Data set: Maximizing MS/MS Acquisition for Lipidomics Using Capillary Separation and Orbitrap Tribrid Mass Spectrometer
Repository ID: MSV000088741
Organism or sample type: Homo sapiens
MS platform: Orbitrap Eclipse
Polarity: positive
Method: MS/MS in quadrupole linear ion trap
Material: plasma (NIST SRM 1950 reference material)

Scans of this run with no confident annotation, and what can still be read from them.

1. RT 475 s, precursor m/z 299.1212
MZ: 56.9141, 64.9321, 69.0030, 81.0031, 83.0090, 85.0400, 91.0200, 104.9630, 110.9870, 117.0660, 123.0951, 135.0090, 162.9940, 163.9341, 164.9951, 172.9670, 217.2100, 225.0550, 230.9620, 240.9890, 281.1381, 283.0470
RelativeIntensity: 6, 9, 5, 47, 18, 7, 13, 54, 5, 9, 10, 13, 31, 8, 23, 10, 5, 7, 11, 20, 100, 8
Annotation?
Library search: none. No formula scored well.

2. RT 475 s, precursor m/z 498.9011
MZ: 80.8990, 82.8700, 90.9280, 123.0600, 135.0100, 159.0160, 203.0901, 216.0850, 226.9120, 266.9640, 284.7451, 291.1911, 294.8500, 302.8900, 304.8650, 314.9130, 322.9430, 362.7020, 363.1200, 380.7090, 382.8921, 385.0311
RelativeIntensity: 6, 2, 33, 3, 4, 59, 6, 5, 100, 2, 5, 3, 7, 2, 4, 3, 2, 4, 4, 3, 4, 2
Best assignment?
Reads as inorganic or metal-containing ion.

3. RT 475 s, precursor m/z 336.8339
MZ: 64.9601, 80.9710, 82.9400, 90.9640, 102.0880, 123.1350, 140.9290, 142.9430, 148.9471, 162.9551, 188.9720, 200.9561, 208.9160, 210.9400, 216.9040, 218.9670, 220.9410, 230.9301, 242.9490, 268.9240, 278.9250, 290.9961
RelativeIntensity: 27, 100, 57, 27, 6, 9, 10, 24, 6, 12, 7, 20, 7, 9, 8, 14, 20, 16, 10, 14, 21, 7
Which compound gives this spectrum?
Reads as inorganic or metal-containing ion.

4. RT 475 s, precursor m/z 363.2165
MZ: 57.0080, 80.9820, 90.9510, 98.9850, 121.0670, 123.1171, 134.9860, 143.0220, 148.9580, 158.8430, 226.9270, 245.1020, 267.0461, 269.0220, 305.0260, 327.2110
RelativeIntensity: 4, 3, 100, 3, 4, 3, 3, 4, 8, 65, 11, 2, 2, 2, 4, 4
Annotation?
Tentative composition C21H31O5+. Some main peaks are unassigned, so the spectrum may be mixed.

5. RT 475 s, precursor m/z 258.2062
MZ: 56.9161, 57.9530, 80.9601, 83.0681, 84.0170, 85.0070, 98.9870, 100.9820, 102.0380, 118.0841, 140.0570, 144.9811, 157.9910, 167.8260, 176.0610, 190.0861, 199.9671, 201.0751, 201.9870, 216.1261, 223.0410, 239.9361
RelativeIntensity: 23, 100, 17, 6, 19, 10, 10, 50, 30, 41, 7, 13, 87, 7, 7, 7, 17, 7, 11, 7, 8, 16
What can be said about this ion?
Tentative composition C14H28NO3+. This scan alone may not settle the call. Some main peaks are unassigned, so the spectrum may be mixed.

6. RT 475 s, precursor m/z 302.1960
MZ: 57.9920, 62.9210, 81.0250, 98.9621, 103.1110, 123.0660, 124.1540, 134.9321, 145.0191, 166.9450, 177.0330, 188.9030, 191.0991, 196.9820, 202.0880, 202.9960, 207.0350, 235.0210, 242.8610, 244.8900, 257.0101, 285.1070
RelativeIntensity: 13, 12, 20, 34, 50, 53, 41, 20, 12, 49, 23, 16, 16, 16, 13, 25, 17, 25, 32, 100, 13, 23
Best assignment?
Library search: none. No formula scored well.

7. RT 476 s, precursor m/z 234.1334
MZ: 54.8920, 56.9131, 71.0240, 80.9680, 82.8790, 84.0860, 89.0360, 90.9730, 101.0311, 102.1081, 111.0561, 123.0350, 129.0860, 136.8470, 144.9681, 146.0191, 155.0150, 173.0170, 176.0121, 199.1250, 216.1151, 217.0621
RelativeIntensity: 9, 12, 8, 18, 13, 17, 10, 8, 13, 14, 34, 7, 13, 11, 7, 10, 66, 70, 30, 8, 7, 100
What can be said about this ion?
Tentative composition C10H20NO5+. Some main peaks are unassigned, so the spectrum may be mixed.

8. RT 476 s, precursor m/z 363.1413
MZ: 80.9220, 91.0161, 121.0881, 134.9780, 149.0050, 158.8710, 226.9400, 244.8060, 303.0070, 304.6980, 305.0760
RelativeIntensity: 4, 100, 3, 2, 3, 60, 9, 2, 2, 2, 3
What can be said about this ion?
Tentative composition C17H24NaO7+. This ion alone may not settle the call.
Peak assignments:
m/z 91.0161 C4H4NaO+

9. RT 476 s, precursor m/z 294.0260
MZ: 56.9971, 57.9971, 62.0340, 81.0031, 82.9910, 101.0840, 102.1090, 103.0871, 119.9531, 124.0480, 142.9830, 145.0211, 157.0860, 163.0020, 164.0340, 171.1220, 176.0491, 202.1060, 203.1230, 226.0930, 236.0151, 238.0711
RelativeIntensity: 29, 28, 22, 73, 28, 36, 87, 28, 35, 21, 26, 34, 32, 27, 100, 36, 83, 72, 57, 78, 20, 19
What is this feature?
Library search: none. No formula scored well.

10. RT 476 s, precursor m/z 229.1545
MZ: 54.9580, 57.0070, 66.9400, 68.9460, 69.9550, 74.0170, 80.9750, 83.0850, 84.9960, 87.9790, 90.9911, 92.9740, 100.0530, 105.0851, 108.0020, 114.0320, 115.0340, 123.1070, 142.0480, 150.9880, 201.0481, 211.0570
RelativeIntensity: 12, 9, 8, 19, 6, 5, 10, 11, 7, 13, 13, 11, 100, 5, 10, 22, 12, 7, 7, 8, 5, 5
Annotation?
Tentative composition C11H21N2O3+. This scan alone may not settle the call.

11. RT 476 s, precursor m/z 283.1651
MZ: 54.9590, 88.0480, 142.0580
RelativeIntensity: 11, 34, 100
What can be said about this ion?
Tentative composition C14H23N2O4+. This scan alone may not settle the call. Some main peaks are unassigned, so the spectrum may be mixed.

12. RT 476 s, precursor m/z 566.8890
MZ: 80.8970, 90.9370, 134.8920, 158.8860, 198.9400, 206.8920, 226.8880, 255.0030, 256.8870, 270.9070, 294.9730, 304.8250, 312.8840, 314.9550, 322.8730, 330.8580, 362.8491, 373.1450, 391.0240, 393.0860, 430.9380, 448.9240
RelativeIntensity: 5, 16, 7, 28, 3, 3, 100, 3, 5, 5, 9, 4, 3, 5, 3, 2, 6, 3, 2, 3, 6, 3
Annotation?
Reads as inorganic or metal-containing ion.

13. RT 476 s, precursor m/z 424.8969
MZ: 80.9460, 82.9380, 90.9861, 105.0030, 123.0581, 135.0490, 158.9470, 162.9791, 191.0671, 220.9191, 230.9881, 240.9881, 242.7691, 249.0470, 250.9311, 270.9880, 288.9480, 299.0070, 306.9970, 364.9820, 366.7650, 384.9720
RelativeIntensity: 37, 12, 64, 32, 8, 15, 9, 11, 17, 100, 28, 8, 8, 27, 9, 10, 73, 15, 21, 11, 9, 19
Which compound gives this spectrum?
Reads as inorganic or metal-containing ion. This scan alone may not settle the call.

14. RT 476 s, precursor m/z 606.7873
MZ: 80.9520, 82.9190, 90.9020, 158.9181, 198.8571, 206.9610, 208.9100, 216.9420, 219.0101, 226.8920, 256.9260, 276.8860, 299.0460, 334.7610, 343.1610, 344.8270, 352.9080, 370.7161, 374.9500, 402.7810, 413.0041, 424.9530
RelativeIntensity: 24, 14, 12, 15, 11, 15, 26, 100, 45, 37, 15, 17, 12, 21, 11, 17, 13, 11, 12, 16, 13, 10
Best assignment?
Reads as inorganic or metal-containing ion.

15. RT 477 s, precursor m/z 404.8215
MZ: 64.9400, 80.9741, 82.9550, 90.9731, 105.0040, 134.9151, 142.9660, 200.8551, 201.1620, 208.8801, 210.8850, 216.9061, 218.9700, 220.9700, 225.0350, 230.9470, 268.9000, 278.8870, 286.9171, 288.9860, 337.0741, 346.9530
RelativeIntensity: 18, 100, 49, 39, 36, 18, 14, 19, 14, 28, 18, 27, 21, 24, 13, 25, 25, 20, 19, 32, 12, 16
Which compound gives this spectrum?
Reads as inorganic or metal-containing ion.
